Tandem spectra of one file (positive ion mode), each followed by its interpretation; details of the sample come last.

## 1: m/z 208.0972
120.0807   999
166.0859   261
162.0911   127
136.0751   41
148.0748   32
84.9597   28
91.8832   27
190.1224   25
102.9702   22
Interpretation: Assigned ions: 166.0859 C9H12NO2+, 120.0807 C8H10N+. [M+H]+ of C11H13NO3; best candidate, uncertain: N-acetylphenylalanine, CC(=O)NC(Cc1ccccc1)C(=O)O. Class: Carboxylic acids and derivatives. (p = 0.61). RT 56.2 min.
Chance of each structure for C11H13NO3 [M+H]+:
  61% N-acetylphenylalanine, CC(=O)NC(Cc1ccccc1)C(=O)O
  39% something else

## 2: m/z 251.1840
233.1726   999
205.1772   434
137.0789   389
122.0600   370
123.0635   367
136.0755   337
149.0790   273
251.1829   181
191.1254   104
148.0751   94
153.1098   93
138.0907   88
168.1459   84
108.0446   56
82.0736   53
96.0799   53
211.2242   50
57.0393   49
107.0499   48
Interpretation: Composition C15H24NO2+; not identified further. The selected precursor is its M+1 isotope peak. RT 56.3 min.

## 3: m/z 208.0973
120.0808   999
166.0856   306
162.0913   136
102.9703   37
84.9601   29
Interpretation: Fragment formulas: 166.0856 C9H12NO2+, 162.0913 C10H12NO+, 120.0808 C8H10N+. [M+H]+ of C11H13NO3; best candidate, uncertain: N-acetylphenylalanine, CC(=O)NC(Cc1ccccc1)C(=O)O. Class: Carboxylic acids and derivatives. (p = 0.61). RT 56.0 min.
Chance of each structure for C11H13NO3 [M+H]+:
  61% N-acetylphenylalanine, CC(=O)NC(Cc1ccccc1)C(=O)O
  39% something else

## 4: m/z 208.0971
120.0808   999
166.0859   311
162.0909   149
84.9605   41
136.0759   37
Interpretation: Fragment formulas: 166.0859 C9H12NO2+, 162.0909 C10H12NO+, 120.0808 C8H10N+. [M+H]+ of C11H13NO3; best candidate, uncertain: N-acetylphenylalanine, CC(=O)NC(Cc1ccccc1)C(=O)O. Class: Carboxylic acids and derivatives. (p = 0.61). RT 56.2 min.
Chance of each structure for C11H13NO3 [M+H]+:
  61% N-acetylphenylalanine, CC(=O)NC(Cc1ccccc1)C(=O)O
  39% something else

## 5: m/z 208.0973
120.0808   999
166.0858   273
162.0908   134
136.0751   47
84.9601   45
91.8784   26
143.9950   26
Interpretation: Main product ions: 166.0858 C9H12NO2+, 162.0908 C10H12NO+, 136.0751 C8H10NO+, 120.0808 C8H10N+. [M+H]+ of C11H13NO3; best candidate, uncertain: N-acetylphenylalanine, CC(=O)NC(Cc1ccccc1)C(=O)O. Class: Carboxylic acids and derivatives. (p = 0.61). RT 56.3 min.
Chance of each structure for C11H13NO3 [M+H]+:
  61% N-acetylphenylalanine, CC(=O)NC(Cc1ccccc1)C(=O)O
  39% something else

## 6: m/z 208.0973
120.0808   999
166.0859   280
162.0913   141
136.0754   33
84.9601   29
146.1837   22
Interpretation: Main product ions: 166.0859 C9H12NO2+, 120.0808 C8H10N+. [M+H]+ of C11H13NO3; best candidate, uncertain: N-acetylphenylalanine, CC(=O)NC(Cc1ccccc1)C(=O)O. Class: Carboxylic acids and derivatives. (p = 0.61). RT 56.1 min.
Chance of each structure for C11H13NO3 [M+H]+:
  61% N-acetylphenylalanine, CC(=O)NC(Cc1ccccc1)C(=O)O
  39% something else

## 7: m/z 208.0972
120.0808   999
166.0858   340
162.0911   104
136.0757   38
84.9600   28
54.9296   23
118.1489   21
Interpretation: Fragment formulas: 166.0858 C9H12NO2+, 120.0808 C8H10N+. [M+H]+ of C11H13NO3; best candidate, uncertain: N-acetylphenylalanine, CC(=O)NC(Cc1ccccc1)C(=O)O. Class: Carboxylic acids and derivatives. (p = 0.61). RT 56.3 min.
Chance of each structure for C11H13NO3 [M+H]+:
  61% N-acetylphenylalanine, CC(=O)NC(Cc1ccccc1)C(=O)O
  39% something else

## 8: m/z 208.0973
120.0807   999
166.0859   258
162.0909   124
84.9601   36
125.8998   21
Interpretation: Fragment formulas: 166.0859 C9H12NO2+, 162.0909 C10H12NO+, 120.0807 C8H10N+. [M+H]+ of C11H13NO3; best candidate, uncertain: N-acetylphenylalanine, CC(=O)NC(Cc1ccccc1)C(=O)O. Class: Carboxylic acids and derivatives. (p = 0.61). RT 56.1 min.
Chance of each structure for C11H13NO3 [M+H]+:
  61% N-acetylphenylalanine, CC(=O)NC(Cc1ccccc1)C(=O)O
  39% something else

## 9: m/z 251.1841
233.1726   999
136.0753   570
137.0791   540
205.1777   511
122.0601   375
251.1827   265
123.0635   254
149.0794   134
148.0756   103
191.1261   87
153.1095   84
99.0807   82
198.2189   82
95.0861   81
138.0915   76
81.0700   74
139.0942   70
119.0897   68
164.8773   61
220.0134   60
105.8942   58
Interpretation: Composition C15H24NO2+; not identified further. The selected precursor is its M+1 isotope peak. RT 56.2 min.

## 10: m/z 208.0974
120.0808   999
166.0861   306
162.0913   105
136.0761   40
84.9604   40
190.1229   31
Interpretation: Main product ions: 166.0861 C9H12NO2+, 162.0913 C10H12NO+, 120.0808 C8H10N+. [M+H]+ of C11H13NO3; best candidate, uncertain: N-acetylphenylalanine, CC(=O)NC(Cc1ccccc1)C(=O)O. Class: Carboxylic acids and derivatives. (p = 0.61). RT 56.0 min.
Chance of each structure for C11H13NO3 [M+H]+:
  61% N-acetylphenylalanine, CC(=O)NC(Cc1ccccc1)C(=O)O
  39% something else

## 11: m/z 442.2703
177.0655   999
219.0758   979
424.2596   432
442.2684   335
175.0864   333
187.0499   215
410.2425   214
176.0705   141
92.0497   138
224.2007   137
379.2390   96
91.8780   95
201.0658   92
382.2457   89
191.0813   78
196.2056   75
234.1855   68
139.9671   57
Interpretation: Assigned ions: 424.2596 C25H34N3O3+, 410.2425 C24H32N3O3+, 219.0758 C11H11N2O3+, 187.0499 C10H7N2O2+, 177.0655 C9H9N2O2+, 175.0864 C10H11N2O+. Best ion formula, uncertain: C25H36N3O4+. (p = 0.81). RT 56.3 min.

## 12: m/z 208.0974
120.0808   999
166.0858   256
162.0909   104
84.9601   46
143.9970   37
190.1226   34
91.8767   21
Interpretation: Peaks explained: 166.0858 C9H12NO2+, 120.0808 C8H10N+. [M+H]+ of C11H13NO3; best candidate, uncertain: N-acetylphenylalanine, CC(=O)NC(Cc1ccccc1)C(=O)O. Class: Carboxylic acids and derivatives. (p = 0.61). RT 55.9 min.
Chance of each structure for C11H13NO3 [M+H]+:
  61% N-acetylphenylalanine, CC(=O)NC(Cc1ccccc1)C(=O)O
  39% something else

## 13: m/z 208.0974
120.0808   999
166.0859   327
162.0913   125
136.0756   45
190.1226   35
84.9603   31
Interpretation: Peaks explained: 166.0859 C9H12NO2+, 162.0913 C10H12NO+, 120.0808 C8H10N+. [M+H]+ of C11H13NO3; best candidate, uncertain: N-acetylphenylalanine, CC(=O)NC(Cc1ccccc1)C(=O)O. Class: Carboxylic acids and derivatives. (p = 0.61). RT 56.0 min.
Chance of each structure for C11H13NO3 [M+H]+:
  61% N-acetylphenylalanine, CC(=O)NC(Cc1ccccc1)C(=O)O
  39% something else

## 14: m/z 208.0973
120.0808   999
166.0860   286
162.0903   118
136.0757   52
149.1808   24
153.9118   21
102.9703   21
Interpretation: Peaks explained: 166.0860 C9H12NO2+, 120.0808 C8H10N+. [M+H]+ of C11H13NO3; best candidate, uncertain: N-acetylphenylalanine, CC(=O)NC(Cc1ccccc1)C(=O)O. Class: Carboxylic acids and derivatives. (p = 0.61). RT 56.3 min.
Chance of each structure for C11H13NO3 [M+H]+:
  61% N-acetylphenylalanine, CC(=O)NC(Cc1ccccc1)C(=O)O
  39% something else

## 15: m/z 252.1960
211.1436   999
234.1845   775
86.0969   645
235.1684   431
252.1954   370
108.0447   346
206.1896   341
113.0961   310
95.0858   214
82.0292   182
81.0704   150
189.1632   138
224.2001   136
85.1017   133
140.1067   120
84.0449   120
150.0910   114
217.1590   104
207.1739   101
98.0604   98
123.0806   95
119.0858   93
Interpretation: Fragments: 234.1845 C15H24NO+, 86.0969 C5H12N+. Composition C15H26NO2+; not identified further. (p = 0.99). RT 55.9 min.

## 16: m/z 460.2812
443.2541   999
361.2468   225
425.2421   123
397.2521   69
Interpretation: Best ion formula, uncertain: C25H38N3O5+. Another ion of the same compound would help confirm this. (p = 0.64). RT 55.9 min.

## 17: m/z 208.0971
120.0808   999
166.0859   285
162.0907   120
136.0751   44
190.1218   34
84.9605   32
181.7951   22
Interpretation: Assigned ions: 166.0859 C9H12NO2+, 120.0808 C8H10N+. [M+H]+ of C11H13NO3; best candidate, uncertain: N-acetylphenylalanine, CC(=O)NC(Cc1ccccc1)C(=O)O. Class: Carboxylic acids and derivatives. (p = 0.61). RT 56.2 min.
Chance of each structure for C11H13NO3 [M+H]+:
  61% N-acetylphenylalanine, CC(=O)NC(Cc1ccccc1)C(=O)O
  39% something else

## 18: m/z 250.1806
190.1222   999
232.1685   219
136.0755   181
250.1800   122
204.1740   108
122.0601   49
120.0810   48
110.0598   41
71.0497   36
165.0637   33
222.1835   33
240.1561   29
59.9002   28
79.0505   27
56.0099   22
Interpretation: Composition C15H24NO2+; not identified further. This scan alone may not settle the call. (p = 0.97). RT 56.0 min.

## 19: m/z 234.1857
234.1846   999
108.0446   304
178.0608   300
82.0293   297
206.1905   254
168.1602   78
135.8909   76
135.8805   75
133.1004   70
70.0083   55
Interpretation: Assigned ions: 206.1905 C14H24N+, 133.1004 C10H13+, 108.0446 C6H6NO+, 82.0293 C4H4NO+. Best ion formula, uncertain: C15H24NO+. (p = 0.69). RT 56.3 min.

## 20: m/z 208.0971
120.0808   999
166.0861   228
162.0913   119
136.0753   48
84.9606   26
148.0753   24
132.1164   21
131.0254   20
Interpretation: Fragments: 166.0861 C9H12NO2+, 162.0913 C10H12NO+, 136.0753 C8H10NO+, 120.0808 C8H10N+. [M+H]+ of C11H13NO3; best candidate, uncertain: N-acetylphenylalanine, CC(=O)NC(Cc1ccccc1)C(=O)O. Class: Carboxylic acids and derivatives. (p = 0.61). RT 56.2 min.
Chance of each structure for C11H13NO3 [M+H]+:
  61% N-acetylphenylalanine, CC(=O)NC(Cc1ccccc1)C(=O)O
  39% something else

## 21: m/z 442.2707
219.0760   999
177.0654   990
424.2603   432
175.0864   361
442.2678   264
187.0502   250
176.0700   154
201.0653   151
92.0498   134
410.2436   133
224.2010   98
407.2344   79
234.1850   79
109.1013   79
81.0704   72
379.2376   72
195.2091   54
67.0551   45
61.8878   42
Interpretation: Main product ions: 424.2603 C25H34N3O3+, 219.0760 C11H11N2O3+, 177.0654 C9H9N2O2+. Best ion formula, uncertain: C25H36N3O4+. (p = 0.81). RT 56.3 min.

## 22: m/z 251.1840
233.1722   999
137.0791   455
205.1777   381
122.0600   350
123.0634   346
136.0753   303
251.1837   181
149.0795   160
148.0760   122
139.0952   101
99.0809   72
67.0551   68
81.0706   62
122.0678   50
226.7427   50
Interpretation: Composition C15H24NO2+; not identified further. The selected precursor is its M+1 isotope peak. RT 56.3 min.

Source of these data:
Sample origin: Streptomyces coelicolor
Mass spectrometer: Diones UltiMate 3000
Preparation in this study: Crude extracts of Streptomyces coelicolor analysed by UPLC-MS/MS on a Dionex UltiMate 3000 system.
Project: Streptomyces data August 2019
Keywords: Streptomyces
Repository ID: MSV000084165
